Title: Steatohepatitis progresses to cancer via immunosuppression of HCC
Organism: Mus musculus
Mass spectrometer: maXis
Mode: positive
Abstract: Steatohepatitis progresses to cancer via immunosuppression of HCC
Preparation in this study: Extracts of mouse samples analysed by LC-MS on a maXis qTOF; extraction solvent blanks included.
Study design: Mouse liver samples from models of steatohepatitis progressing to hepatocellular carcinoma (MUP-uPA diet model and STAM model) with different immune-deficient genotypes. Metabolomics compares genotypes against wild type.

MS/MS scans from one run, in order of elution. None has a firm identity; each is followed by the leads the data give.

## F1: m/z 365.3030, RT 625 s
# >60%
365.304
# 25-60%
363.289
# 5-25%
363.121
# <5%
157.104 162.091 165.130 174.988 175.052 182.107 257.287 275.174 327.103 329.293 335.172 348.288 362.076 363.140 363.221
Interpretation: Ion formula C21H42NaO3+; adduct and structure open. This ion alone may not settle the call.

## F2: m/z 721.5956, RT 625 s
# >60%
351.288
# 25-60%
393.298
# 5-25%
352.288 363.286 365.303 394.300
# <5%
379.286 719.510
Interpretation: Best ion formula, uncertain: C42H82NaO7+. This ion alone may not settle the call.
Peak assignments: 351.288 = C22H39O3+; 365.303 = C23H41O3+

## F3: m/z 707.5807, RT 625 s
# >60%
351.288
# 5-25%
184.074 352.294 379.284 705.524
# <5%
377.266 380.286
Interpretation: Candidate ion formulas, none certain: C38H79N2O9+ 0.08.

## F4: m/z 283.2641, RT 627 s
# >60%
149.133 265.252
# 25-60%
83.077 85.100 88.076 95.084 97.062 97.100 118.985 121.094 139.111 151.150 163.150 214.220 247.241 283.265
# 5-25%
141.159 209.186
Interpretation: Ion formula C18H35O2+; adduct and structure open.

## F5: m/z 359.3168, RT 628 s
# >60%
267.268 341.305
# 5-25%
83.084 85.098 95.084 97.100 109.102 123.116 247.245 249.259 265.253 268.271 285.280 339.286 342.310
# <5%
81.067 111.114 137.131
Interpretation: Probably MG 18:0, C21H42O4, as [M+H]+.
Peak assignments: 95.084 = C7H11+; 123.116 = C9H15+; 265.253 = C18H33O+ (C3H10O3 lost); 267.268 = C18H35O+ (C3H8O3 lost); 341.305 = C21H41O3+ (H2O lost)

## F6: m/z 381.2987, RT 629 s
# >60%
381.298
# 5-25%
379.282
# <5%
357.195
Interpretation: Best ion formula, uncertain: C21H42NaO4+.

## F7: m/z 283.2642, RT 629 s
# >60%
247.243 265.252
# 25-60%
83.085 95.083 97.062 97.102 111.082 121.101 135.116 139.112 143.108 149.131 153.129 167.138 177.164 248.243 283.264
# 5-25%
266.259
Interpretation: Precursor loses H2O to 265.252. Low-mass fragments fit 139.112 C9H15O+, 97.102 C7H13+, 83.085 C6H11+.

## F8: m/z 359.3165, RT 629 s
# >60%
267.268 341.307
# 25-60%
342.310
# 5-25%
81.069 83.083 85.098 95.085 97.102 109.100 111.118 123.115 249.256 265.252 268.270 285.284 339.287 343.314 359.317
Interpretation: Probably MG 18:0, C21H42O4, as [M+H]+.
